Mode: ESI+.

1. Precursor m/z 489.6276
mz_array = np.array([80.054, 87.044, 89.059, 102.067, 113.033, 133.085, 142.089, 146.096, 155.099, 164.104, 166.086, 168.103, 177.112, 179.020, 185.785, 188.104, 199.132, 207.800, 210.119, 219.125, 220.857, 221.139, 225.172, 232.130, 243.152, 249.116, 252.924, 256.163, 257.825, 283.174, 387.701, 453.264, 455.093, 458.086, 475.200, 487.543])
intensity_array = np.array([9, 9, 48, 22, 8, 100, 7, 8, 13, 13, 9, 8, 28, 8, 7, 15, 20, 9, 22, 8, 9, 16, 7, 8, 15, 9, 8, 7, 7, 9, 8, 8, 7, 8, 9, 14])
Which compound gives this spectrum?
By mass alone: 89.059 C4H9O2+, 87.044 C4H7O2+. Possible markers: 89.059 (polyethylene glycol unit). No confident formula. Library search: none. Retention 219 s.

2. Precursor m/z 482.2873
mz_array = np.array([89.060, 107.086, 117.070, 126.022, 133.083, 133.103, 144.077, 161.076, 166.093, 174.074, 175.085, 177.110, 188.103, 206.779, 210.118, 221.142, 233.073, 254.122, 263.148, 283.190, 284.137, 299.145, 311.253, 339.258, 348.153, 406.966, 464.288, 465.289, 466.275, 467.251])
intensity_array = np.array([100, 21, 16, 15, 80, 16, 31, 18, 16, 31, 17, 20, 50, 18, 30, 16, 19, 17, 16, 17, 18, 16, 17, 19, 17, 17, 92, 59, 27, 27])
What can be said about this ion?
By mass alone: 117.070 C9H9+, 107.086 C8H11+, 89.060 C4H9O2+. Possible markers: 89.060 (polyethylene glycol unit). No confident formula. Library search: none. Retention 216 s.

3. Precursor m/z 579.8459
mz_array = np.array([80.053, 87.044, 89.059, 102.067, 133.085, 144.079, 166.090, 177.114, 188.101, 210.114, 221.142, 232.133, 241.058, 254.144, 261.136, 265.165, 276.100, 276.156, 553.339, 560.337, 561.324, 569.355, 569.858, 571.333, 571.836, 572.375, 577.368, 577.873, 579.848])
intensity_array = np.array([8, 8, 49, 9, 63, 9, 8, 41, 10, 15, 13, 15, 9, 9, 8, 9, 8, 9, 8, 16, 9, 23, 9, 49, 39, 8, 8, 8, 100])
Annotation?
By mass alone: 89.059 C4H9O2+, 87.044 C4H7O2+. Possible markers: 89.059 (polyethylene glycol unit). No confident formula. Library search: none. Retention 206 s.

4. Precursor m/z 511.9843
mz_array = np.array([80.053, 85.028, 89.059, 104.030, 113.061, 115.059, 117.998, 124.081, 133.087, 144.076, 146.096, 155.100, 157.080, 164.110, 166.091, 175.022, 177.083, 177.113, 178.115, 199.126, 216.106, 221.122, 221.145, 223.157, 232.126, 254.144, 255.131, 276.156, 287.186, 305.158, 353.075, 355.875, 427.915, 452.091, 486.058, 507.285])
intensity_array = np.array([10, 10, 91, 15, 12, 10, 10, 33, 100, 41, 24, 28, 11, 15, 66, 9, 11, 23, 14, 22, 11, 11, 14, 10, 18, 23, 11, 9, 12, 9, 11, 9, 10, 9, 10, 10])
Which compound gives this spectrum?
By mass alone: 146.096 C10H12N+, 89.059 C4H9O2+. Possible markers: 89.059 (polyethylene glycol unit). No confident formula. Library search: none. Retention 222 s.

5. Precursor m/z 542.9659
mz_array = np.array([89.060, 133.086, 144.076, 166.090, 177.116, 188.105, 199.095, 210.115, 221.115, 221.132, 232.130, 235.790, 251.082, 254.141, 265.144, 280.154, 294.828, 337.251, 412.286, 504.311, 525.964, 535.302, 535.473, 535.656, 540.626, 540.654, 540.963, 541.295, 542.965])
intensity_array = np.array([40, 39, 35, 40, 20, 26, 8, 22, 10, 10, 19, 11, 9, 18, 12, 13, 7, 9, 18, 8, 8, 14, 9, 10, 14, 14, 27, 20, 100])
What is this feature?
By mass alone: 144.076 C5H10N3O2+, 89.060 C4H9O2+. Possible markers: 89.060 (polyethylene glycol unit). No confident formula. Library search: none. Retention 223 s.

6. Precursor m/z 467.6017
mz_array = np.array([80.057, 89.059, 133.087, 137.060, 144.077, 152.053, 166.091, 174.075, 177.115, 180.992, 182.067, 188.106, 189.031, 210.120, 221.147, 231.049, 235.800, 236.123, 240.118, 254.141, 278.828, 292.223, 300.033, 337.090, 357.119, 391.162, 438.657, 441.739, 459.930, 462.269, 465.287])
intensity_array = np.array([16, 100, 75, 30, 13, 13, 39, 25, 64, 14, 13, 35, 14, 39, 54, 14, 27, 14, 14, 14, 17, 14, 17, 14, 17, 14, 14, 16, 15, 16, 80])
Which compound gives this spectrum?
By mass alone: 133.087 C6H13O3+, 89.059 C4H9O2+. Possible markers: 133.087 (polyethylene glycol unit), 89.059 (polyethylene glycol unit). No confident formula. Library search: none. Retention 215 s.

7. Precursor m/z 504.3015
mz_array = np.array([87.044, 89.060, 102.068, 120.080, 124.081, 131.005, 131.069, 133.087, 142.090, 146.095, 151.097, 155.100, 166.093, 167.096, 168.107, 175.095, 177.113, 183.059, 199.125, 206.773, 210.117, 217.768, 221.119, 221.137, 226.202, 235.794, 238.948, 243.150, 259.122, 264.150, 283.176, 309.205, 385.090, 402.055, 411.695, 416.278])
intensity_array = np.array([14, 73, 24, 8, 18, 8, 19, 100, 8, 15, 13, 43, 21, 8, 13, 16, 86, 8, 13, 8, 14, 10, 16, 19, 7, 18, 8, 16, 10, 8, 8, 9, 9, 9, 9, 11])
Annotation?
By mass alone: 89.060 C4H9O2+, 87.044 C4H7O2+. Possible markers: 89.060 (polyethylene glycol unit). No confident formula. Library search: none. Retention 221 s.

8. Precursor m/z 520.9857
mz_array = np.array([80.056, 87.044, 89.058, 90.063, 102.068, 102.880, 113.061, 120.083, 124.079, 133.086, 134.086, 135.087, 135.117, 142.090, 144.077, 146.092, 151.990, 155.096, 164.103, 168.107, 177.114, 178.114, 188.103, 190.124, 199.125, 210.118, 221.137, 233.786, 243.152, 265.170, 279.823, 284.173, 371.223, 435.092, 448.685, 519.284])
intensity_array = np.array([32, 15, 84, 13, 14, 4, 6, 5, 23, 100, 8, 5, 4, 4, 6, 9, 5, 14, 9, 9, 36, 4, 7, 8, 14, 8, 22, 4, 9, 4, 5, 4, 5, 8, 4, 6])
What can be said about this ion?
By mass alone: 146.092 C5H12N3O2+, 89.058 C4H9O2+, 87.044 C4H7O2+. Possible markers: 89.058 (polyethylene glycol unit). No confident formula. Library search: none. Retention 223 s.

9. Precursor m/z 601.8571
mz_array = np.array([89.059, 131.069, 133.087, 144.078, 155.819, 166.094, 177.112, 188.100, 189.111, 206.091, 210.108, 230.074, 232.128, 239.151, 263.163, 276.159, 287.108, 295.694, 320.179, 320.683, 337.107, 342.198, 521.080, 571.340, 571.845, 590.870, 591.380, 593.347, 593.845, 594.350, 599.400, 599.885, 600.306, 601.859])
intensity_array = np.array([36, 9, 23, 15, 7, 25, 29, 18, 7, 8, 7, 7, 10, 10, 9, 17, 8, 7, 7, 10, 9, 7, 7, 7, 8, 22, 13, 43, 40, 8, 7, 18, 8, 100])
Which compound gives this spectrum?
Losses from the precursor: CH2O to 571.845. By mass alone: 89.059 C4H9O2+. Possible markers: 89.059 (polyethylene glycol unit). No confident formula. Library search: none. Retention 208 s.

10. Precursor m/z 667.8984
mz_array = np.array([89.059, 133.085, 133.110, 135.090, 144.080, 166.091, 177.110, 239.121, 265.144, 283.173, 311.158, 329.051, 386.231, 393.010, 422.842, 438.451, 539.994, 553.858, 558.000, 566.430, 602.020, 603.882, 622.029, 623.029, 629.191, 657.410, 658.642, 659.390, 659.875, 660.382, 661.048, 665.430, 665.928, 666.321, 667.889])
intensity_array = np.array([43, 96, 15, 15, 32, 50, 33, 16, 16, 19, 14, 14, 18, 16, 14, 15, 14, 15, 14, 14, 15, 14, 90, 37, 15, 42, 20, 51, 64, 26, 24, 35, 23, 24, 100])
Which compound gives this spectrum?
Losses from the precursor: CH2O2 + H2O to 603.882. By mass alone: 89.059 C4H9O2+. Possible markers: 89.059 (polyethylene glycol unit). No confident formula. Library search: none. Retention 214 s.

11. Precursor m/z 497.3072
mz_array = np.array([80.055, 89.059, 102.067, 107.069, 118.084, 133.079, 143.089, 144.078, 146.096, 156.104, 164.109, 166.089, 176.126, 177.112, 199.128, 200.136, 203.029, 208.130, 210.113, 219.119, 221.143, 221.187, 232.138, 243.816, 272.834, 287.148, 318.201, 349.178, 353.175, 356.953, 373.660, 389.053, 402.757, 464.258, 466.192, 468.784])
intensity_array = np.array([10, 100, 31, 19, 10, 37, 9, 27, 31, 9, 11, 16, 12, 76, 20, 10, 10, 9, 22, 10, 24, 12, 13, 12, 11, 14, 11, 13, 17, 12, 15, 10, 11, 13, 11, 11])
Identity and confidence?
By mass alone: 146.096 C10H12N+, 107.069 C4H11O3+, 89.059 C4H9O2+. Possible markers: 89.059 (polyethylene glycol unit). No confident formula. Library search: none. Retention 220 s.

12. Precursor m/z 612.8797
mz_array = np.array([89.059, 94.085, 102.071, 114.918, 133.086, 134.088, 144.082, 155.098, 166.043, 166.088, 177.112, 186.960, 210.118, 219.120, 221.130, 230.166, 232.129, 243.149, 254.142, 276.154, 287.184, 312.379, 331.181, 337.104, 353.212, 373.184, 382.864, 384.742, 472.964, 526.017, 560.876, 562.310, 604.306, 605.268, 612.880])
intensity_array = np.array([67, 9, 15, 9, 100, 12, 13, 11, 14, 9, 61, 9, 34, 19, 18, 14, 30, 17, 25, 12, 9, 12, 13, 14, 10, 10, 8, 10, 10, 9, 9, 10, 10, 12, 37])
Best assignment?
By mass alone: 166.088 C9H12NO2+, 144.082 C10H10N+, 89.059 C4H9O2+. Possible markers: 89.059 (polyethylene glycol unit). No confident formula. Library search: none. Retention 210 s.

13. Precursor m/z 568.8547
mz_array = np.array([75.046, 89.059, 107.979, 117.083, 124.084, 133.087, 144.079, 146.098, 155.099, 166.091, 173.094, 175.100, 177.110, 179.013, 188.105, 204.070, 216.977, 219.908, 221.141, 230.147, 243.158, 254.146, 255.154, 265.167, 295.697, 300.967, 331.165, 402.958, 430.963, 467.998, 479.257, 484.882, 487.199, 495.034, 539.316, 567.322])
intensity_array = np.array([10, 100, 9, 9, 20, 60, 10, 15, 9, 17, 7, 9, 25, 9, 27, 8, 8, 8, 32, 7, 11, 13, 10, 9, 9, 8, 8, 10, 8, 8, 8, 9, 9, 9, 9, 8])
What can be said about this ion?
By mass alone: 133.087 C6H13O3+, 89.059 C4H9O2+. Possible markers: 133.087 (polyethylene glycol unit), 89.059 (polyethylene glycol unit). No confident formula. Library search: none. Retention 206 s.

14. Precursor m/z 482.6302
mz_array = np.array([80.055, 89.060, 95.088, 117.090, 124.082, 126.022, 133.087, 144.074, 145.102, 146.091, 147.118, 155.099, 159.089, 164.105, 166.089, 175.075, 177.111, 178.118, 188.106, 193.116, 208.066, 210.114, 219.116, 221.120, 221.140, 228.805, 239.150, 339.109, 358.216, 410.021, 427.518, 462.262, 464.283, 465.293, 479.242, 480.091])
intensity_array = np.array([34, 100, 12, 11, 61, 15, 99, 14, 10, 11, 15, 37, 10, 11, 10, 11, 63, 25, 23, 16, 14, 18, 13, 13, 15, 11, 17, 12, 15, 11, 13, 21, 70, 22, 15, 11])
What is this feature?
By mass alone: 146.091 C5H12N3O2+, 145.102 C11H13+, 89.060 C4H9O2+. Possible markers: 89.060 (polyethylene glycol unit). No confident formula. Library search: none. Retention 218 s.

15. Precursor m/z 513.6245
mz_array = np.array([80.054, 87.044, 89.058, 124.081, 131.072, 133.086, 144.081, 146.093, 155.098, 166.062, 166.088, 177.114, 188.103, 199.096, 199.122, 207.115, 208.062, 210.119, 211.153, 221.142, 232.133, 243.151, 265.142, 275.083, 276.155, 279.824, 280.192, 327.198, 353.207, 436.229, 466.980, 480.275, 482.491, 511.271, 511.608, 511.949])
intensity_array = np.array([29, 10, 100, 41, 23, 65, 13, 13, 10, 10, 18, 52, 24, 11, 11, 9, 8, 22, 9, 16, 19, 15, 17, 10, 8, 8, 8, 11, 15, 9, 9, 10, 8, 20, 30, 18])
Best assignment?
By mass alone: 144.081 C10H10N+, 87.044 C4H7O2+. No confident formula. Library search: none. Retention 221 s.

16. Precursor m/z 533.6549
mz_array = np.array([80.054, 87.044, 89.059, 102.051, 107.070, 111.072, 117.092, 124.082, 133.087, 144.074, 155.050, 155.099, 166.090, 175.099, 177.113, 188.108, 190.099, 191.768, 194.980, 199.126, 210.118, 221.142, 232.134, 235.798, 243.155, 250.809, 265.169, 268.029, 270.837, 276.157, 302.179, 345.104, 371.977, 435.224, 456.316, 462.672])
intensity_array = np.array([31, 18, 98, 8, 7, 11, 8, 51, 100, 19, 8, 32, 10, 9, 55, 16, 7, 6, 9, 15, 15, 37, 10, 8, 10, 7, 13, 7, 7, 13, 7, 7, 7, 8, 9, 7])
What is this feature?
By mass alone: 117.092 C6H13O2+, 107.070 C4H11O3+, 89.059 C4H9O2+, 87.044 C4H7O2+. Possible markers: 89.059 (polyethylene glycol unit). No confident formula. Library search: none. Retention 224 s.

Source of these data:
Organism: Homo sapiens
MS platform: impact
Sample metadata: clinical group: healthy; extract: ethanol-water (9:1); time: day 2; method: C18 reverse phase, ESI positive, Maxis Impact HD; material: feces
Data set: Malawi Legume Study
Accession: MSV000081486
